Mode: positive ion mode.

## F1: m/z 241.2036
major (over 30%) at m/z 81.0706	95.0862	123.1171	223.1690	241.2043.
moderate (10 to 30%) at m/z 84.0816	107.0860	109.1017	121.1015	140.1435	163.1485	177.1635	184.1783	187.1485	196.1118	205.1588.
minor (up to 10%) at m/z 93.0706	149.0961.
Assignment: Fragments with one fitting formula: 140.1435 C9H18N+, 84.0816 C5H10N+. RT 487 s.

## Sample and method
MS platform: Q Exactive
Method: basic mobile phase
Run type: pooled QC
Dataset: 2D-DOM I
Tags: DOM, Metabolomics, Non-targted Metabolomics
